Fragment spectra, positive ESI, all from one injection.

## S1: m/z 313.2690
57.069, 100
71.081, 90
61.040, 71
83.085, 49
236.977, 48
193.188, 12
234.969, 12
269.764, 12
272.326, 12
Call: Best ion formula, uncertain: C19H37O3+. This spectrum alone may not be enough to confirm it. Much of the strong signal is not assigned to this ion. It comes off at 0.6 min. Energy setting: 20.

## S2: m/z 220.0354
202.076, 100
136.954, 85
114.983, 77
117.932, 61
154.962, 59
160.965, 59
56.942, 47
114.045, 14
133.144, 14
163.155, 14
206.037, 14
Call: Likely inorganic or metal-containing ion. Estimated probability 0.65. It comes off at 0.6 min. Energy setting: 20.

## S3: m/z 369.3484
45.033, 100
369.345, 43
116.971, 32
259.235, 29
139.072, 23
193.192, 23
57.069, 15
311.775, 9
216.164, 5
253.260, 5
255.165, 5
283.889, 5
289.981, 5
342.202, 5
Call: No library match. Formula: undetermined. By mass alone: 57.069 C4H9+, 45.033 C2H5O+. It comes off at 0.6 min. Energy setting: 20.

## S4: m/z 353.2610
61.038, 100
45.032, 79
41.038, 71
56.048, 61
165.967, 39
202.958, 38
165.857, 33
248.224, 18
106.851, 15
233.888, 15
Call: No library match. Formula: undetermined. By mass alone: 56.048 C3H6N+, 45.032 C2H5O+, 41.038 C3H5+. The spectrum may be mixed. It comes off at 0.6 min. Energy setting: 20.

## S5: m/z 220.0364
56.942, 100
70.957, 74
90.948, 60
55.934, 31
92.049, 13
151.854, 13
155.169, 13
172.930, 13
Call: Likely inorganic or metal-containing ion. Estimated probability 0.65. It comes off at 0.6 min. Energy setting: 20.

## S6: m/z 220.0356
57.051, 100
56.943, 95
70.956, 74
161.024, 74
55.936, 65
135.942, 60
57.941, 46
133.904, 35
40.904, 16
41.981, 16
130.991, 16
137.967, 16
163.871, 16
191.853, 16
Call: Likely inorganic or metal-containing ion. Estimated probability 0.65. It comes off at 0.6 min. Energy setting: 20.

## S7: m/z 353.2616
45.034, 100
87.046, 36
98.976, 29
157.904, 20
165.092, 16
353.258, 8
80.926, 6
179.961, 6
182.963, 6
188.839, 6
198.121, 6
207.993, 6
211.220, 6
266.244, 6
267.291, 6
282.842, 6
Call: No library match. Formula: undetermined. By mass alone: 87.046 C4H7O2+, 45.034 C2H5O+. It comes off at 0.6 min. Energy setting: 20.

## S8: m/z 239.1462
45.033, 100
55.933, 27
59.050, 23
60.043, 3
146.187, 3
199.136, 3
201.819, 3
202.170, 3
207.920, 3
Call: C10H23O6+; most likely C10H22O6 as [M+H]+. No structure assigned. Class: Organooxygen compounds. A better scan would help confirm this. Estimated probability 0.90. It comes off at 0.6 min. Energy setting: 20.
Candidates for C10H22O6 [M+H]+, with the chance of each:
- pentaethylene glycol, OCCOCCOCCOCCOCCO (26%)
- something else (74%)
Fragment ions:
- 59.050 = C3H7O+ (loss of C7H16O5)
- 45.033 = C2H5O+ (loss of C8H18O5)

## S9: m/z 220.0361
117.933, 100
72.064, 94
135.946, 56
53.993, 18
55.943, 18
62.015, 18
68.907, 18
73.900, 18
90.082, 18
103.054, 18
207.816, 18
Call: Likely iron adduct ion: FeC7H16O4+. A better scan would help confirm this. Estimated probability 0.71. It comes off at 0.6 min. Energy setting: 20.

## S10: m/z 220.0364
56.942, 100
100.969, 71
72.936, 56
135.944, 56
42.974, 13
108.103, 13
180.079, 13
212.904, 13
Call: Likely inorganic or metal-containing ion. Estimated probability 0.65. It comes off at 0.6 min. Energy setting: 20.

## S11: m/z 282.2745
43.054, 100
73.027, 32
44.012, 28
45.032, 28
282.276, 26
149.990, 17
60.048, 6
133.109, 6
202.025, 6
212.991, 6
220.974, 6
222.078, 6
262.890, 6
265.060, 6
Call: Best ion formula, uncertain: C18H36NO+. A better scan would help confirm this. Estimated probability 0.83. It comes off at 0.6 min. Energy setting: 20.
Fragment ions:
- 282.276 = C18H36NO+ (precursor)
- 45.032 = C2H5O+
- 44.012 = CH2NO+
- 43.054 = C3H7+

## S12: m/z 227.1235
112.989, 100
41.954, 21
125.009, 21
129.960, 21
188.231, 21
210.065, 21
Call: Best ion formula, uncertain: C12H19O4+. A better scan would help confirm this. Much of the strong signal is not assigned to this ion. It comes off at 0.6 min. Energy setting: 20.

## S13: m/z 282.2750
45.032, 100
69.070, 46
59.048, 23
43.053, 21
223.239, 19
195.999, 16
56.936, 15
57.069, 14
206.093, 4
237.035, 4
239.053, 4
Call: Best ion formula, uncertain: C18H36NO+. A better scan would help confirm this. Estimated probability 0.84. It comes off at 0.6 min. Energy setting: 20.
Fragment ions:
- 223.239 = C16H31+ (loss of C2H5NO)
- 69.070 = C5H9+
- 59.048 = C3H7O+
- 57.069 = C4H9+
- 45.032 = C2H5O+
- 43.053 = C3H7+

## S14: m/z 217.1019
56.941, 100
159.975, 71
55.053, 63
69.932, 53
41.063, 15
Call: Likely inorganic or metal-containing ion. A better scan would help confirm this. Estimated probability 0.78. It comes off at 0.6 min. Energy setting: 20.

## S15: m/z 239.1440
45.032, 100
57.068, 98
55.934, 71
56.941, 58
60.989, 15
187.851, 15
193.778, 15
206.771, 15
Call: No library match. Formula: undetermined. By mass alone: 57.068 C4H9+, 45.032 C2H5O+. It comes off at 0.6 min. Energy setting: 20.

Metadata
Source: Homo sapiens
Instrument: Bruker TIMS tof MS
Sample: material: urine; extract: FASP filtrate; chromatography: Reversed phase; Bruker Intensity Solo 1.8 C18-2 (2.1 × 100 mm 1.8 μm 90 Å); factor: Metabolite peak Area; sample source: Urine
Data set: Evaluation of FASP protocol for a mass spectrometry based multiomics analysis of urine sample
